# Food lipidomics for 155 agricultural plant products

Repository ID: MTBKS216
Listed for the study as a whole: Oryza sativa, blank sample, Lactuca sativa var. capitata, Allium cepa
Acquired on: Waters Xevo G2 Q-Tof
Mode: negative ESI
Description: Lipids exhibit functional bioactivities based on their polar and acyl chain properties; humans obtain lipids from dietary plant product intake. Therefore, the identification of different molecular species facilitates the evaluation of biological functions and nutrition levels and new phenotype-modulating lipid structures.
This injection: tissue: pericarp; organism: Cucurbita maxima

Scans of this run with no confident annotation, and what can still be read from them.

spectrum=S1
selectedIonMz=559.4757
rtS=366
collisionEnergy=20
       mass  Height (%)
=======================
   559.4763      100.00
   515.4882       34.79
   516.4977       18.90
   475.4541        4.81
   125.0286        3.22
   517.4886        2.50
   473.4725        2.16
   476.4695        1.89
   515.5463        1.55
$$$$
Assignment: Best ion formula, uncertain: C36H63O4-. A better scan would help confirm this.

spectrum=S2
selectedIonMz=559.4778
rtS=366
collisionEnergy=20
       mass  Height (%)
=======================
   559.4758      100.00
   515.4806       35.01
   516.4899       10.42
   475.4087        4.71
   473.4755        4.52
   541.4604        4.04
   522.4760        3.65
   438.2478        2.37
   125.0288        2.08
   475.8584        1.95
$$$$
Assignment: Best ion formula, uncertain: C36H63O4-. A better scan would help confirm this.
Annotated peaks: 473.4755 C33H61O- | 515.4806 C35H63O2- | 541.4604 C36H61O3- | 559.4758 C36H63O4- precursor

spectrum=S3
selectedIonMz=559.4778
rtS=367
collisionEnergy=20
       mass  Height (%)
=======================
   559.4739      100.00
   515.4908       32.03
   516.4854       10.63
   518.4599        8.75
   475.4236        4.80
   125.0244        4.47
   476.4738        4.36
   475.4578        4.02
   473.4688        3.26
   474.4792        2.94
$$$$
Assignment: Ion formula C36H63O4-; adduct and structure open. A better scan would help confirm this.

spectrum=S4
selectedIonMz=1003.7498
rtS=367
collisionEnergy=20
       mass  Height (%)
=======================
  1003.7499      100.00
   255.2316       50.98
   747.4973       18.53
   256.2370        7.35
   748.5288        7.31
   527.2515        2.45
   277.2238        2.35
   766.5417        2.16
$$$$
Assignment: C59H103O12-; most likely C59H104O12 as [M-H]-. No structure assigned. A better scan would help confirm this.
Ranked candidates for C59H104O12 [M-H]-: CCC=CCC=CCC=CCCCCCCCC(=O)OCC(COC1OC(C(=O)O)C(O)C(O)C1OC(=O)CCCCCCCCCCCCCCC)OC(=O)CCCCCCCCCCCCCCC: 29% | CCC=CCC=CCC=CCCCCCCCC(=O)OC1C(OCC(COC(=O)CCCCCCCCCCCCCCC)OC(=O)CCCCCCCCCCCCCCC)OC(C(=O)O)C(O)C1O: 16% | not listed: 55%
Annotated peaks: 255.2316 C16H31O2- | 1003.7499 C59H103O12- precursor

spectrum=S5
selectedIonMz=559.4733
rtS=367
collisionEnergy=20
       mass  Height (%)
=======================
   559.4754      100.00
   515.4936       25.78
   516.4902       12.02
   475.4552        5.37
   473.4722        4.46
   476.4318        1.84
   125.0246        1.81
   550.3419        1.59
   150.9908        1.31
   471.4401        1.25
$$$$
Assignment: Ion formula C36H63O4-; adduct and structure open. A better scan would help confirm this.

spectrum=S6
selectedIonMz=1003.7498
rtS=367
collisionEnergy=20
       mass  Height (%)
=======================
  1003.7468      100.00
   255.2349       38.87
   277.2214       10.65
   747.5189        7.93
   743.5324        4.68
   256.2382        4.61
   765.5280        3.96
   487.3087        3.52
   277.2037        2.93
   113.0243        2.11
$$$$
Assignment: C59H103O12-; most likely C59H104O12 as [M-H]-. No structure assigned. A better scan would help confirm this.
Ranked candidates for C59H104O12 [M-H]-: CCC=CCC=CCC=CCCCCCCCC(=O)OCC(COC1OC(C(=O)O)C(O)C(O)C1OC(=O)CCCCCCCCCCCCCCC)OC(=O)CCCCCCCCCCCCCCC: 29% | CCC=CCC=CCC=CCCCCCCCC(=O)OC1C(OCC(COC(=O)CCCCCCCCCCCCCCC)OC(=O)CCCCCCCCCCCCCCC)OC(C(=O)O)C(O)C1O: 16% | not listed: 55%
Annotated peaks: 113.0243 C5H5O3- | 255.2349 C16H31O2- | 277.2037 C14H29O5- | 487.3087 C29H43O6- | 743.5324 C41H75O11- | 1003.7468 C59H103O12- precursor

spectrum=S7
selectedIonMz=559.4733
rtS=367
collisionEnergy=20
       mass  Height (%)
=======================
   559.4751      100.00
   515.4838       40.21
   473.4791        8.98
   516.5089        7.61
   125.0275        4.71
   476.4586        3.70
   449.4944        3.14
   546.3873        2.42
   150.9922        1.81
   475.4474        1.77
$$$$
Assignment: Best ion formula, uncertain: C36H63O4-.
Annotated peaks: 515.4838 C35H63O2- | 559.4751 C36H63O4- precursor

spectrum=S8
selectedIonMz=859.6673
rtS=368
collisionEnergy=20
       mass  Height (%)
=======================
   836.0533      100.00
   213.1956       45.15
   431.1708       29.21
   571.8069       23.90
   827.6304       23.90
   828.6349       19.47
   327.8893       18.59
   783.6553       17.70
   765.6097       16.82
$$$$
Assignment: Best ion formula, uncertain: C52H91O9-. A better scan would help confirm this. Much of the strong signal is not assigned to this ion.

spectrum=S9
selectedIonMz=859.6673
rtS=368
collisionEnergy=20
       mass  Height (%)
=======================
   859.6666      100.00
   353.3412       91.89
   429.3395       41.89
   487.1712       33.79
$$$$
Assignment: Tentatively Sitoindoside I, CCCCCCCCCCCCCCCC(=O)OCC1OC(OC2CCC3(C)C(=CCC4C3CCC3(C)C(C(C)CCC(CC)C(C)C)CCC43)C2)C(O)C(O)C1O or a related isomer (C51H90O7, [M+HCOO]-). A better scan would help confirm this.
Ranked candidates for C51H90O7 [M+HCOO]-: Sitoindoside I, CCCCCCCCCCCCCCCC(=O)OCC1OC(OC2CCC3(C)C(=CCC4C3CCC3(C)C(C(C)CCC(CC)C(C)C)CCC43)C2)C(O)C(O)C1O: 29% | not listed: 71%
Annotated peaks: 353.3412 C23H45O2- | 429.3395 C28H45O3- | 859.6666 C52H91O9- precursor

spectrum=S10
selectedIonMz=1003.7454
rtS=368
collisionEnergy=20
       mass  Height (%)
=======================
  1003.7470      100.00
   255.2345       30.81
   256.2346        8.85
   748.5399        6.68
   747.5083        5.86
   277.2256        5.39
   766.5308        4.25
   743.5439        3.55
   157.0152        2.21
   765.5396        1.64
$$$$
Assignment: C59H103O12-; most likely C59H104O12 as [M-H]-. No structure assigned. A better scan would help confirm this.
Ranked candidates for C59H104O12 [M-H]-: CCC=CCC=CCC=CCCCCCCCC(=O)OCC(COC1OC(C(=O)O)C(O)C(O)C1OC(=O)CCCCCCCCCCCCCCC)OC(=O)CCCCCCCCCCCCCCC: 29% | CCC=CCC=CCC=CCCCCCCCC(=O)OC1C(OCC(COC(=O)CCCCCCCCCCCCCCC)OC(=O)CCCCCCCCCCCCCCC)OC(C(=O)O)C(O)C1O: 16% | not listed: 55%
Annotated peaks: 157.0152 C6H5O5- | 255.2345 C16H31O2- | 743.5439 C45H75O8- | 747.5083 C43H71O10- | 1003.7470 C59H103O12- precursor

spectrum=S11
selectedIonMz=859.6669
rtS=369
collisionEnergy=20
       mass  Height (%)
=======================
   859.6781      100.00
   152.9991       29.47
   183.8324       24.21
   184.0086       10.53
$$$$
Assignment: Best ion formula, uncertain: C52H91O9-. A better scan would help confirm this.

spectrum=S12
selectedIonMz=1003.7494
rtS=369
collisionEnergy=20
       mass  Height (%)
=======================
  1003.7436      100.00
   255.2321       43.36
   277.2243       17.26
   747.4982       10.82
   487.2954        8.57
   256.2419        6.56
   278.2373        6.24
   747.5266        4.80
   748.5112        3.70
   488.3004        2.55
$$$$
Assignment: C59H103O12-; most likely C59H104O12 as [M-H]-. No structure assigned.
Ranked candidates for C59H104O12 [M-H]-: CCC=CCC=CCC=CCCCCCCCC(=O)OCC(COC1OC(C(=O)O)C(O)C(O)C1OC(=O)CCCCCCCCCCCCCCC)OC(=O)CCCCCCCCCCCCCCC: 30% | CCC=CCC=CCC=CCCCCCCCC(=O)OC1C(OCC(COC(=O)CCCCCCCCCCCCCCC)OC(=O)CCCCCCCCCCCCCCC)OC(C(=O)O)C(O)C1O: 22% | not listed: 48%
Annotated peaks: 255.2321 C16H31O2- | 747.5266 C40H75O12- | 1003.7436 C59H103O12- precursor

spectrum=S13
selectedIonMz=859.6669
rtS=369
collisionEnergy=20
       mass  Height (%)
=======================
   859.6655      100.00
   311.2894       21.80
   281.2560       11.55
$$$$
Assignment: Best ion formula, uncertain: C52H91O9-. A better scan would help confirm this.

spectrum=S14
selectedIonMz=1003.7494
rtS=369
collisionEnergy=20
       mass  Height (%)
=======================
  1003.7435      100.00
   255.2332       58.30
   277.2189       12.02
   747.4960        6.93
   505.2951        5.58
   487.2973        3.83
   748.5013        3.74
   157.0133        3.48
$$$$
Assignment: C59H103O12-; most likely C59H104O12 as [M-H]-. No structure assigned.
Ranked candidates for C59H104O12 [M-H]-: CCC=CCC=CCC=CCCCCCCCC(=O)OCC(COC1OC(C(=O)O)C(O)C(O)C1OC(=O)CCCCCCCCCCCCCCC)OC(=O)CCCCCCCCCCCCCCC: 30% | CCC=CCC=CCC=CCCCCCCCC(=O)OC1C(OCC(COC(=O)CCCCCCCCCCCCCCC)OC(=O)CCCCCCCCCCCCCCC)OC(C(=O)O)C(O)C1O: 22% | not listed: 48%
Annotated peaks: 157.0133 C6H5O5- | 255.2332 C16H31O2- | 277.2189 C18H29O2- | 505.2951 C32H41O5- | 1003.7435 C59H103O12- precursor

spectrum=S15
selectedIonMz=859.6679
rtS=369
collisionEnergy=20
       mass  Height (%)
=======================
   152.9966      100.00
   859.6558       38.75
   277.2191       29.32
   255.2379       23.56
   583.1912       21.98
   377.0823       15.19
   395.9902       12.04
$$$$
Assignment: Best ion formula, uncertain: C52H91O9-. A better scan would help confirm this. Much of the strong signal is not assigned to this ion.

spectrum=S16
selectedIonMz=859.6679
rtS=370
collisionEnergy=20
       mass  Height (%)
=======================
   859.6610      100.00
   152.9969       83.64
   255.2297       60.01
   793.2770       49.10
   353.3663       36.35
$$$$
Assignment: Best ion formula, uncertain: C52H91O9-. Much of the strong signal is not assigned to this ion.

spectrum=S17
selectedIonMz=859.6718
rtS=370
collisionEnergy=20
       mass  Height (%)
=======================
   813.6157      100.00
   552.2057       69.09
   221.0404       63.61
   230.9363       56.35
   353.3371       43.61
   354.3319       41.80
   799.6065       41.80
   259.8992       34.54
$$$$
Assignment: Best ion formula, uncertain: C52H91O9-. A better scan would help confirm this.

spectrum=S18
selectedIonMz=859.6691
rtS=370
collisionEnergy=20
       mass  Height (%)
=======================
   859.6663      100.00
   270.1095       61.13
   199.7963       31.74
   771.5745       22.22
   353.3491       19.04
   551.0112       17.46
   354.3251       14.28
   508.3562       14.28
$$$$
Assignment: Best ion formula, uncertain: C52H91O9-. A better scan would help confirm this.

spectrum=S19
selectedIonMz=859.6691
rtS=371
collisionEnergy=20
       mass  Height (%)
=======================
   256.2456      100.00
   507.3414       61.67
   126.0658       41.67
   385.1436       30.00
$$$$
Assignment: Best ion formula, uncertain: C52H91O9-. A better scan would help confirm this. Much of the strong signal is not assigned to this ion.

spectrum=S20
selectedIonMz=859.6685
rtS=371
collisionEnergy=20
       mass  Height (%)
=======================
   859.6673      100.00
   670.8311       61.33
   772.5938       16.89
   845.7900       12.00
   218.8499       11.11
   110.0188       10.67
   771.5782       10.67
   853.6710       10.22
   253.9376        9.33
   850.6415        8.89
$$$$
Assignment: Best ion formula, uncertain: C52H91O9-. A better scan would help confirm this.

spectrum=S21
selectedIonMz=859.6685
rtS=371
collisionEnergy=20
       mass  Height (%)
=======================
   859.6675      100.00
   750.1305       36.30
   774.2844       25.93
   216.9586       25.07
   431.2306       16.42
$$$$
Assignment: Best ion formula, uncertain: C52H91O9-. A better scan would help confirm this.

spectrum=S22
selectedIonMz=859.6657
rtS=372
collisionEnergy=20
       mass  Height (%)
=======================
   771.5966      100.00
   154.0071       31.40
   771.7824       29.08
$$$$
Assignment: Tentatively Sitoindoside I, CCCCCCCCCCCCCCCC(=O)OCC1OC(OC2CCC3(C)C(=CCC4C3CCC3(C)C(C(C)CCC(CC)C(C)C)CCC43)C2)C(O)C(O)C1O or a related isomer (C51H90O7, [M+HCOO]-). A better scan would help confirm this.
Ranked candidates for C51H90O7 [M+HCOO]-: Sitoindoside I, CCCCCCCCCCCCCCCC(=O)OCC1OC(OC2CCC3(C)C(=CCC4C3CCC3(C)C(C(C)CCC(CC)C(C)C)CCC43)C2)C(O)C(O)C1O: 29% | not listed: 71%
Annotated peaks: 771.5966 C51H79O5-

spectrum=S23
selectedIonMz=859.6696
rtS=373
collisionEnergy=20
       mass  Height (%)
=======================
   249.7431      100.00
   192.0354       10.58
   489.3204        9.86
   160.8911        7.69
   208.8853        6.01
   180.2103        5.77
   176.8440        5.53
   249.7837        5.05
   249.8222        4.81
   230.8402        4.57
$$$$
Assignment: Best ion formula, uncertain: C52H91O9-. A better scan would help confirm this. Much of the strong signal is not assigned to this ion.

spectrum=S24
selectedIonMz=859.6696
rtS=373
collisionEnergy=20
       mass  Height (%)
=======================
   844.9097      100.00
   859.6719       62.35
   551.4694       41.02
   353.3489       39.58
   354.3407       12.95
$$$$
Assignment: Best ion formula, uncertain: C52H91O9-. A better scan would help confirm this. Much of the strong signal is not assigned to this ion.

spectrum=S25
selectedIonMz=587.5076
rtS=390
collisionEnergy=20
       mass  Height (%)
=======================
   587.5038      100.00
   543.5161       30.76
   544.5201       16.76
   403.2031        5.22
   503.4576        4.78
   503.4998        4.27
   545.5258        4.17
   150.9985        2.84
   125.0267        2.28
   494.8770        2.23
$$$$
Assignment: Ion formula C38H67O4-; adduct and structure open. A better scan would help confirm this.

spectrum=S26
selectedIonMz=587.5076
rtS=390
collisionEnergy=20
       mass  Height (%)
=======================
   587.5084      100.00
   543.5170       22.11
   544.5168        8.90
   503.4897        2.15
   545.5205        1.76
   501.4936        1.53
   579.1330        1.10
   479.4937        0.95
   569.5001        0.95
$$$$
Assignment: C38H67O4-; most likely C38H68O4 as [M-H]-. No structure assigned. A better scan would help confirm this.
Ranked candidates for C38H68O4 [M-H]-: CCCCCCCCCCCCCCCCCCCCCCCCCCCCCCCC(=O)c1c(O)cc(O)cc1O (in silico): 10% | not listed: 90%
Annotated peaks: 543.5170 C37H67O2- | 587.5084 C38H67O4- precursor

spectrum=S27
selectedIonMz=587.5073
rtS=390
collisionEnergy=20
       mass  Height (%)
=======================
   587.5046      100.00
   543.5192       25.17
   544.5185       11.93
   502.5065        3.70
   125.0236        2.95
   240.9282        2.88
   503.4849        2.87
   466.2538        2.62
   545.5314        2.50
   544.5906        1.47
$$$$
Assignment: Ion formula C38H67O4-; adduct and structure open. A better scan would help confirm this.

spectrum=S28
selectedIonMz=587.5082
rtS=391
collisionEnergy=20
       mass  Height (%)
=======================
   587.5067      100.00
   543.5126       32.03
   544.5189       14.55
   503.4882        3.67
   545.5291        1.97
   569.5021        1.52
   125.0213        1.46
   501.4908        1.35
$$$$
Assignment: C38H67O4-; most likely C38H68O4 as [M-H]-. No structure assigned. A better scan would help confirm this.
Ranked candidates for C38H68O4 [M-H]-: CCCCCCCCCCCCCCCCCCCCCCCCCCCCCCCC(=O)c1c(O)cc(O)cc1O (in silico): 10% | not listed: 90%
Annotated peaks: 543.5126 C37H67O2- | 587.5067 C38H67O4- precursor

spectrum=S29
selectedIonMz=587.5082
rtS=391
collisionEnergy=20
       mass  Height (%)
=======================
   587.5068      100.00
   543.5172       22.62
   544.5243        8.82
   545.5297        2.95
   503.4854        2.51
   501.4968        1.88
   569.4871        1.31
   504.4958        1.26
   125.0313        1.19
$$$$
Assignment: C38H67O4-; most likely C38H68O4 as [M-H]-. No structure assigned. A better scan would help confirm this.
Ranked candidates for C38H68O4 [M-H]-: CCCCCCCCCCCCCCCCCCCCCCCCCCCCCCCC(=O)c1c(O)cc(O)cc1O (in silico): 10% | not listed: 90%
Annotated peaks: 503.4854 C34H63O2- | 543.5172 C37H67O2- | 587.5068 C38H67O4- precursor

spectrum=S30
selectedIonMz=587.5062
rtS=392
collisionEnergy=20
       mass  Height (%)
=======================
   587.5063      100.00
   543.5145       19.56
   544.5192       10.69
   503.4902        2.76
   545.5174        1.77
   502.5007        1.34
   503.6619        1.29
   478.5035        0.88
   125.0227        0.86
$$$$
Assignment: C38H67O4-; most likely C38H68O4 as [M-H]-. No structure assigned. A better scan would help confirm this.
Ranked candidates for C38H68O4 [M-H]-: CCCCCCCCCCCCCCCCCCCCCCCCCCCCCCCC(=O)c1c(O)cc(O)cc1O (in silico): 10% | not listed: 90%
Annotated peaks: 543.5145 C37H67O2- | 587.5063 C38H67O4- precursor

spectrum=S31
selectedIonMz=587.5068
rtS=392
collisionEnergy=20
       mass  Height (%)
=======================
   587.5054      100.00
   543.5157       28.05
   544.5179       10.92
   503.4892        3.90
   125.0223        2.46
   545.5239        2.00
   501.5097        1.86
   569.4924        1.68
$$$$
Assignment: C38H67O4-; most likely C38H68O4 as [M-H]-. No structure assigned. A better scan would help confirm this.
Ranked candidates for C38H68O4 [M-H]-: CCCCCCCCCCCCCCCCCCCCCCCCCCCCCCCC(=O)c1c(O)cc(O)cc1O (in silico): 10% | not listed: 90%
Annotated peaks: 543.5157 C37H67O2- | 569.4924 C38H65O3- | 587.5054 C38H67O4- precursor

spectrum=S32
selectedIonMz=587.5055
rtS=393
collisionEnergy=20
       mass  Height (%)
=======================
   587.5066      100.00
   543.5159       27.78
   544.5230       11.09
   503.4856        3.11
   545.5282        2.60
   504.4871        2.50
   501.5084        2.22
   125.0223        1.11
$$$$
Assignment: C38H67O4-; most likely C38H68O4 as [M-H]-. No structure assigned. A better scan would help confirm this.
Ranked candidates for C38H68O4 [M-H]-: CCCCCCCCCCCCCCCCCCCCCCCCCCCCCCCC(=O)c1c(O)cc(O)cc1O (in silico): 10% | not listed: 90%
Annotated peaks: 503.4856 C34H63O2- | 543.5159 C37H67O2- | 587.5066 C38H67O4- precursor

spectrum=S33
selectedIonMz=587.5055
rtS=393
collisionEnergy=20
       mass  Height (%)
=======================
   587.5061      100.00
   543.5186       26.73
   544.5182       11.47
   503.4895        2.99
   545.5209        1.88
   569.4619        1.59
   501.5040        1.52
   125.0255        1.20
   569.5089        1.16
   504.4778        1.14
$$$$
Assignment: C38H67O4-; most likely C38H68O4 as [M-H]-. No structure assigned. A better scan would help confirm this.
Ranked candidates for C38H68O4 [M-H]-: CCCCCCCCCCCCCCCCCCCCCCCCCCCCCCCC(=O)c1c(O)cc(O)cc1O (in silico): 10% | not listed: 90%
Annotated peaks: 125.0255 C6H5O3- | 501.5040 C35H65O- | 543.5186 C37H67O2- | 587.5061 C38H67O4- precursor

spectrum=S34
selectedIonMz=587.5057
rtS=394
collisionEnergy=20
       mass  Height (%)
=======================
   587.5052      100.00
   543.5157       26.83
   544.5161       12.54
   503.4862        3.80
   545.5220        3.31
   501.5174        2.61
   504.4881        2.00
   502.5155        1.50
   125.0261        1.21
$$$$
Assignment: C38H67O4-; most likely C38H68O4 as [M-H]-. No structure assigned. A better scan would help confirm this.
Ranked candidates for C38H68O4 [M-H]-: CCCCCCCCCCCCCCCCCCCCCCCCCCCCCCCC(=O)c1c(O)cc(O)cc1O (in silico): 10% | not listed: 90%
Annotated peaks: 503.4862 C34H63O2- | 543.5157 C37H67O2- | 587.5052 C38H67O4- precursor
